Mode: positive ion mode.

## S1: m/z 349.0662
81.0701 11 C6H9+
93.0700 12 C7H9+
95.0856 22 C7H11+
97.0649 8 C6H9O+
105.0701 10 C8H9+
107.0856 22 C8H11+
109.0649 34 C7H9O+
111.0805 19 C7H11O+
119.0856 10 C9H11+
121.1012 12
123.0805 8
127.0753 9 C7H11O2+
133.1013 9 C10H13+
135.0806 100 C9H11O+
145.1013 9 C11H13+
159.1171 12 C12H15+
161.1327 19
203.1434 10
Annotation: Tentative composition C18H18ClO3S+. This ion alone may not settle the call. Confidence 0.66. RT 10.3 min.

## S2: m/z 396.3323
83.0857 3
85.1013 22 C6H13+
89.0598 100 C4H9O2+
133.0859 57 C6H13O3+
151.0966 5 C6H15O4+
177.1122 10 C8H17O4+
195.1227 3
229.2163 5
239.1490 26 C10H23O6+
273.2425 2
379.3056 25 C20H43O6+ (NH3 lost)
Annotation: [M+NH4]+ of C20H42O6; a weak lead is 2-[2-[2-[2-(2-decoxyethoxy)ethoxy]ethoxy]ethoxy]ethanol, CCCCCCCCCCOCCOCCOCCOCCOCCO or something close to it. Confidence 0.51. RT 10.4 min.
Candidates for C20H42O6 [M+NH4]+, with the chance of each: 2-[2-[2-[2-(2-decoxyethoxy)ethoxy]ethoxy]ethoxy]ethanol, CCCCCCCCCCOCCOCCOCCOCCOCCO, p=0.51; CCCCC(C)CCCCOCCOCCOCCOCCOCCO, p=0.06; CCCCCCC(C)CCOCCOCCOCCOCCOCCO, p=0.05; CC(C)CCCCCCCOCCOCCOCCOCCOCCO, p=0.04; CCCCCC(C)CCCOCCOCCOCCOCCOCCO, p=0.04; other, p=0.30

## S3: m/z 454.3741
81.0700 3
85.1014 21 C6H13+
87.0442 4
89.0598 100 C4H9O2+
95.0856 4 C7H11+
97.1013 4 C7H13+
109.1012 6 C8H13+
112.0758 6
123.1169 8 C9H15+
130.0864 4
133.0860 55 C6H13O3+
161.1327 5 C12H17+
177.1123 16 C8H17O4+
219.1747 6 C15H23O+
239.1488 4
243.2321 7 C15H31O2+
283.1754 18 C12H27O7+
437.3476 20 C23H49O7+ (NH3 lost)
Annotation: [M+NH4]+ of C23H48O7; a weak lead is CCCCCCCCCCCOCCOCCOCCOCCOCCOCCO or something close to it. Confidence 0.64. RT 10.7 min.
Candidates for C23H48O7 [M+NH4]+, with the chance of each: CCCCCCCCCCCOCCOCCOCCOCCOCCOCCO, p=0.64; other, p=0.36

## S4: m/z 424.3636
83.0857 3
85.1014 25 C6H13+
87.0443 2
89.0598 100
97.1013 4
99.1168 2
107.0704 3
107.0857 2
111.1169 4
133.0860 75
151.0967 7 C6H15O4+
177.1124 13
195.1228 5 C8H19O5+
239.1491 67 C10H23O6+
407.3373 30 C22H47O6+ (NH3 lost)
Annotation: Likely Laureth-5, CCCCCCCCCCCCOCCOCCOCCOCCOCCO or a close isomer (C22H46O6, [M+NH4]+). Confidence 0.81. RT 10.7 min.
Candidates for C22H46O6 [M+NH4]+, with the chance of each: Laureth-5, CCCCCCCCCCCCOCCOCCOCCOCCOCCO, p=0.81; other, p=0.19

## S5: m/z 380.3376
85.1014 28 C6H13+
89.0598 88
97.1012 2
107.0704 7 C4H11O3+
111.1170 2
133.0861 48
151.0967 9 C6H15O4+
177.1125 11
195.1229 100 C8H19O5+
363.3109 44 C20H43O5+ (NH3 lost)
Annotation: Likely 3,6,9,12-Tetraoxatetracosan-1-ol, CCCCCCCCCCCCOCCOCCOCCOCCO or a close isomer (C20H42O5, [M+NH4]+). Confidence 0.83. RT 10.7 min.
Candidates for C20H42O5 [M+NH4]+, with the chance of each: 3,6,9,12-Tetraoxatetracosan-1-ol, CCCCCCCCCCCCOCCOCCOCCOCCO, p=0.83; 2-[2-[2-[2-(3-methylundecoxy)ethoxy]ethoxy]ethoxy]ethanol, CCCCCCCCC(C)CCOCCOCCOCCOCCO, p=0.06; other, p=0.11

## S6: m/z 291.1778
83.0857 3 C6H11+
89.0598 10
149.0422 3 C9H9S+
151.0965 3
161.0421 7 C10H9S+
163.0578 5 C10H11S+
175.0577 14 C11H11S+
177.0734 5 C11H13S+
184.1248 3 C14H16+•
189.0733 15 C12H13S+
191.0892 3 C12H15S+
203.0890 15 C13H15S+ (C5H12O lost)
217.1048 23 C14H17S+ (C4H10O lost)
219.1203 3 C14H19S+ (C4H8O lost)
231.1203 10 C15H19S+ (C3H8O lost)
240.1873 5 C18H24+•
273.1652 3
291.1777 100 C18H27OS+ (precursor)
Annotation: Tentative composition C18H27OS+. Confidence 0.90. RT 10.5 min.

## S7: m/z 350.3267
85.1013 50 C6H13+
87.0442 4
89.0598 63
99.1169 3
107.0704 5 C4H11O3+
113.1326 2
133.0860 22
151.0966 100 C6H15O4+
309.2249 4
333.3002 29 C19H41O4+ (NH3 lost)
Annotation: [M+NH4]+ of C19H40O4; a weak lead is 2-[2-(2-tridecoxyethoxy)ethoxy]ethanol, CCCCCCCCCCCCCOCCOCCOCCO or something close to it. Confidence 0.57. RT 10.9 min.
Candidates for C19H40O4 [M+NH4]+, with the chance of each: 2-[2-(2-tridecoxyethoxy)ethoxy]ethanol, CCCCCCCCCCCCCOCCOCCOCCO, p=0.57; other, p=0.43

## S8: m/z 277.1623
83.0857 4 C6H11+
95.0856 3 C7H11+
97.1013 5 C7H13+
105.0370 5 C4H9OS+
107.0856 3 C8H11+
157.1015 3 C12H13+
161.0422 5 C10H9S+
163.0576 4 C10H11S+
171.1171 4 C13H15+
173.1327 4 C13H17+
175.0578 9 C11H11S+
177.0737 3 C11H13S+
185.1325 3 C14H17+ (C3H8OS lost)
189.0735 16 C12H13S+ (C5H12O lost)
191.0891 3 C12H15S+ (C5H10O lost)
203.0890 13 C13H15S+ (C4H10O lost)
217.1049 5 C14H17S+ (C3H8O lost)
277.1621 100 C17H25OS+ (precursor)
Annotation: Tentative composition C17H25OS+. A better scan would help confirm this. Confidence 0.90. RT 10.0 min.

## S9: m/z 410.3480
83.0857 7 C6H11+
85.1013 42 C6H13+
87.0442 7 C4H7O2+
89.0598 100
97.1013 2
99.1169 3
103.0754 2
117.0911 3
131.1068 12 C7H15O2+
133.0860 10
141.1639 4 C10H21+
147.1017 5 C7H15O3+
177.1123 5
185.1900 3
229.2165 20
273.2427 5
287.2585 4
393.3215 16 C21H45O6+ (NH3 lost)
Annotation: [M+NH4]+ of C21H44O6; a weak lead is 2-[2-[2-[2-(2-undecoxyethoxy)ethoxy]ethoxy]ethoxy]ethanol, CCCCCCCCCCCOCCOCCOCCOCCOCCO or something close to it. Class: Organooxygen compounds. Confidence 0.51. RT 10.6 min.

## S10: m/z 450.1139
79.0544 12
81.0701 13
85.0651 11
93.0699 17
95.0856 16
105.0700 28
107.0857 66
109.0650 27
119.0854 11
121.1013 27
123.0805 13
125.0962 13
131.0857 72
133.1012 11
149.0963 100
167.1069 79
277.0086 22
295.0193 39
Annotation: Low-mass fragments fit 167.1069 C10H15O2+, 149.0963 C10H13O+, 133.1012 C10H13+, 131.0857 C10H11+, 125.0962 C8H13O+, 119.0854 C9H11+, 109.0650 C7H9O+, 107.0857 C8H11+, 105.0700 C8H9+, 95.0856 C7H11+, 93.0699 C7H9+, 85.0651 C5H9O+, 81.0701 C6H9+, 79.0544 C6H7+. Ranked ion formulas (unconfirmed): C28H17FNO4+ (score 0.51, explains 100%). The first would be C28H16FNO4 as [M+H]+. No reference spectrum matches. RT 10.3 min.

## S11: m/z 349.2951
81.0700 6 C6H9+
83.0858 6 C6H11+
85.1014 23 C6H13+
89.0599 100
93.0700 5 C7H9+
95.0858 5 C7H11+
107.0705 5 C4H11O3+
107.0854 7 C8H11+
109.0651 5 C7H9O+
109.1014 5 C8H13+
121.1014 5
133.0860 42
135.1169 5 C10H15+
151.0967 7 C6H15O4+
177.1122 7
195.1231 19 C8H19O5+
308.2130 8
331.2120 4
Annotation: [M+H]+ of C19H40O5; a weak lead is 2-[2-[2-(2-undecoxyethoxy)ethoxy]ethoxy]ethanol, CCCCCCCCCCCOCCOCCOCCOCCO or something close to it. Confidence 0.53. RT 10.8 min.
Candidates for C19H40O5 [M+H]+, with the chance of each: 2-[2-[2-(2-undecoxyethoxy)ethoxy]ethoxy]ethanol, CCCCCCCCCCCOCCOCCOCCOCCO, p=0.53; 2-[2-[2-[2-(3-methyldecoxy)ethoxy]ethoxy]ethoxy]ethanol, CCCCCCCC(C)CCOCCOCCOCCOCCO, p=0.05; other, p=0.42

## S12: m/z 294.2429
81.0701 67 C6H9+
89.0598 71
93.0700 59 C7H9+
95.0856 72 C7H11+
99.0805 100 C6H11O+
107.0856 58 C8H11+
119.0857 55 C9H11+
121.1012 65
133.1013 65 C10H13+
135.1169 58 C10H15+
147.1169 56 C11H15+
151.0972 66
151.1123 77 C10H15O+
161.1326 97 C12H17+
179.1431 81 C12H19O+
196.1698 65 C12H22NO+ (C6H10O lost)
259.2059 48 C18H27O+ (H2O + NH3 lost)
277.2152 86
Annotation: Tentatively the lipid FA 18:3;O amide (C18H31NO2, [M+H]+). Confidence 0.71. RT 10.1 min.

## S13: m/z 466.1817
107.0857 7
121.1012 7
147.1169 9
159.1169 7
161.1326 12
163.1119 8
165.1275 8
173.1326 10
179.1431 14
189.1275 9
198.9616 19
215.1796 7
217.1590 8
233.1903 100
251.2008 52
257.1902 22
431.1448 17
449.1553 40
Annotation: Losses from the precursor: NH3 to 449.1553, H2O + NH3 to 431.1448. Ranked ion formulas (unconfirmed): C21H28N3O9+ (score 0.90, explains 94%). Under C21H28N3O9+: fragment formulas: 449.1553 C21H25N2O9+, 431.1448 C21H23N2O8+, 257.1902 C18H25O+, 233.1903 C16H25O+, 217.1590 C15H21O+, 215.1796 C16H23+, 189.1275 C13H17O+, 179.1431 C12H19O+, 173.1326 C13H17+, 165.1275 C11H17O+, 163.1119 C11H15O+, 161.1326 C12H17+, 159.1169 C12H15+, 147.1169 C11H15+, 107.0857 C8H11+. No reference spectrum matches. RT 10.6 min.

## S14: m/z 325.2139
81.0701 10 C6H9+
82.9895 15 H4O3P+
93.0700 8 C7H9+
95.0494 6 C6H7O+
95.0856 12 C7H11+
107.0857 8 C8H11+
109.1012 7 C8H13+
119.0854 6 C9H11+
121.1012 9
123.0205 12 C3H8O3P+
131.1068 100 C7H15O2+
133.1011 7 C10H13+
135.1169 6 C10H15+
147.1171 7 C11H15+
149.0961 6 C10H13O+
165.1274 6 C11H17O+
209.1167 6
213.0888 88 C7H18O5P+
Annotation: Tentative composition C15H34O5P+. A better scan would help confirm this. Confidence 0.77. RT 10.1 min.

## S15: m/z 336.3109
81.0701 52 C6H9+
83.0858 29 C6H11+
89.0598 100
95.0856 62 C7H11+
97.1012 27 C7H13+
107.0856 27 C8H11+
109.1013 46 C8H13+
123.1168 29 C9H15+
133.0860 26
133.1013 29 C10H13+
135.1168 25 C10H15+
213.1848 66
245.2267 52
263.2374 56
280.2636 48
291.1779 56
295.2097 83
301.2158 37
Annotation: Likely formula C18H38O4 ([M+NH4]+, ion C18H42NO4+). Confidence 0.75. RT 10.5 min.

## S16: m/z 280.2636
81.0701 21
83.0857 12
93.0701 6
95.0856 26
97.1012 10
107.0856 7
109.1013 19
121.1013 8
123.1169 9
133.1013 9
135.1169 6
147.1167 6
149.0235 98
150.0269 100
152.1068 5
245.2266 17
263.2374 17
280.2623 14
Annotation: Tentative composition C18H34NO+. Much of the strong signal is not assigned to this ion. RT 10.6 min.

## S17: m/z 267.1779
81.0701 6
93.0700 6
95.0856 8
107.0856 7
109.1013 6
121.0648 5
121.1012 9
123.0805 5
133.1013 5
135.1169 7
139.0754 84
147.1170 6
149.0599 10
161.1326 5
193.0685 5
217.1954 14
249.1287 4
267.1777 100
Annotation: Tentative composition C16H27OS+. A better scan would help confirm this. RT 10.2 min.

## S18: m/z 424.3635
85.1013 8 C6H13+
89.0598 100
107.0704 3
133.0860 69
151.0967 7 C6H15O4+
177.1122 10
195.1228 5 C8H19O5+
239.1491 71 C10H23O6+
407.3368 3
Annotation: Likely Laureth-5, CCCCCCCCCCCCOCCOCCOCCOCCOCCO or a close isomer (C22H46O6, [M+NH4]+). Class: Organooxygen compounds. Confidence 0.80. RT 10.9 min.
Candidates for C22H46O6 [M+NH4]+, with the chance of each: Laureth-5, CCCCCCCCCCCCOCCOCCOCCOCCOCCO, p=0.80; other, p=0.20

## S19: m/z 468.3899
81.0702 3
83.0857 3
85.1014 21 C6H13+
89.0598 100
93.0699 3
95.0857 4 C7H11+
97.1013 5 C7H13+
107.0856 4 C8H11+
109.1014 3
111.1171 4 C8H15+
121.1014 4
133.0860 68
167.1068 3
177.1124 22
195.1226 3
239.1488 5 C10H23O6+
283.1755 43 C12H27O7+
451.3635 23 C24H51O7+ (NH3 lost)
Annotation: Likely formula C24H50O7 ([M+NH4]+, ion C24H54NO7+). Confidence 0.81. RT 10.7 min.
Candidates for C24H50O7 [M+NH4]+, with the chance of each: Hexaethylene glycol monododecyl ether, CCCCCCCCCCCCOCCOCCOCCOCCOCCOCCO, p=0.38; CCCCCCCCCCC(C)OCCOCCOCCOCCOCCOCCO (in silico), p=0.05; other, p=0.57

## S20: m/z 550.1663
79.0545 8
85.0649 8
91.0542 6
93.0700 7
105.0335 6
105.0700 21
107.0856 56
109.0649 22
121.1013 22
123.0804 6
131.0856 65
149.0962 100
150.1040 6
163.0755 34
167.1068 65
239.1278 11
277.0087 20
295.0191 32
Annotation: Low-mass fragments fit 167.1068 C10H15O2+, 149.0962 C10H13O+, 131.0856 C10H11+, 109.0649 C7H9O+, 107.0856 C8H11+, 105.0700 C8H9+, 93.0700 C7H9+, 91.0542 C7H7+, 85.0649 C5H9O+, 79.0545 C6H7+. No confident formula. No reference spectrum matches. RT 10.6 min.

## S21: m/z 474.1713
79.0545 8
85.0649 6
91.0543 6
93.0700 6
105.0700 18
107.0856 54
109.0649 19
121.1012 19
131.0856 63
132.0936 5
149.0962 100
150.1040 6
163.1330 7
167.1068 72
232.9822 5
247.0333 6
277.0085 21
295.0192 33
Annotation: Low-mass fragments fit 167.1068 C10H15O2+, 163.1330 C8H19O3+, 149.0962 C10H13O+, 131.0856 C10H11+, 109.0649 C7H9O+, 107.0856 C8H11+, 105.0700 C8H9+, 93.0700 C7H9+, 91.0543 C7H7+, 85.0649 C5H9O+, 79.0545 C6H7+. No confident formula. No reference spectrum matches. RT 10.3 min.

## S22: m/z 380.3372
85.1013 15 C6H13+
87.0441 3
87.0805 2
89.0598 100
103.0754 4
107.0703 8 C4H11O3+
117.0910 5 C6H13O2+
131.1068 4
133.0860 47
151.0966 9 C6H15O4+
171.1746 2
177.1123 9
195.1228 98 C8H19O5+
229.2165 8
243.2320 5
287.2587 3
363.3109 12 C20H43O5+ (NH3 lost)
380.3323 9
Annotation: [M+NH4]+ of C20H42O5; a weak lead is 3,6,9,12-Tetraoxatetracosan-1-ol, CCCCCCCCCCCCOCCOCCOCCOCCO or something close to it. Confidence 0.67. RT 10.9 min.
Candidates for C20H42O5 [M+NH4]+, with the chance of each: 3,6,9,12-Tetraoxatetracosan-1-ol, CCCCCCCCCCCCOCCOCCOCCOCCO, p=0.67; 2-[2-[2-(2-dodecan-2-yloxyethoxy)ethoxy]ethoxy]ethanol, CCCCCCCCCCC(C)OCCOCCOCCOCCO, p=0.09; 2-[2-[2-(2-dodecan-3-yloxyethoxy)ethoxy]ethoxy]ethanol, CCCCCCCCCC(CC)OCCOCCOCCOCCO, p=0.06; other, p=0.18

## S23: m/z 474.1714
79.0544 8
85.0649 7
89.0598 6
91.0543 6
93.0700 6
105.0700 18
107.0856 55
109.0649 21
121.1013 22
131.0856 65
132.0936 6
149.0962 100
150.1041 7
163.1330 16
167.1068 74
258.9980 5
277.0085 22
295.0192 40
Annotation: Low-mass fragments fit 167.1068 C10H15O2+, 163.1330 C8H19O3+, 149.0962 C10H13O+, 131.0856 C10H11+, 109.0649 C7H9O+, 107.0856 C8H11+, 105.0700 C8H9+, 93.0700 C7H9+, 91.0543 C7H7+, 89.0598 C4H9O2+, 85.0649 C5H9O+, 79.0544 C6H7+. No confident formula. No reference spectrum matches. RT 10.4 min.

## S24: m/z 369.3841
86.0967 3
95.0856 3
324.3264 100 C21H42NO+ (C2H7N lost)
351.2725 2
369.3843 63 C23H49N2O+ (precursor)
Annotation: Likely Stearamidopropyl dimethylamine, CCCCCCCCCCCCCCCCCC(=O)NCCCN(C)C or a close isomer (C23H48N2O, [M+H]+). Class: Fatty Acyls. Confidence 0.81. RT 10.4 min.
Candidates for C23H48N2O [M+H]+, with the chance of each: Stearamidopropyl dimethylamine, CCCCCCCCCCCCCCCCCC(=O)NCCCN(C)C, p=0.81; other, p=0.19

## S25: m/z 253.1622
91.0212 58 C3H7OS+
93.0699 16 C7H9+
101.0420 48 C5H9S+
105.0699 26 C8H9+
107.0855 48 C8H11+
119.0856 39 C9H11+
121.1012 61
133.1012 57 C10H13+
134.1090 25 C10H14+•
135.1168 29 C10H15+
147.1169 100 C11H15+
149.1326 32 C11H17+
161.1325 47 C12H17+ (C3H8OS lost)
163.1482 28 C12H19+ (C3H6OS lost)
189.1638 21 C14H21+ (CH4OS lost)
203.1795 79 C15H23+ (H2OS lost)
204.1873 38 C15H24+•
253.1620 36 C15H25OS+ (precursor)
Annotation: Tentative composition C15H25OS+. Confidence 0.58. RT 10.1 min.

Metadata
Source given for the study: environmental samples
Instrument: Q Exactive
Study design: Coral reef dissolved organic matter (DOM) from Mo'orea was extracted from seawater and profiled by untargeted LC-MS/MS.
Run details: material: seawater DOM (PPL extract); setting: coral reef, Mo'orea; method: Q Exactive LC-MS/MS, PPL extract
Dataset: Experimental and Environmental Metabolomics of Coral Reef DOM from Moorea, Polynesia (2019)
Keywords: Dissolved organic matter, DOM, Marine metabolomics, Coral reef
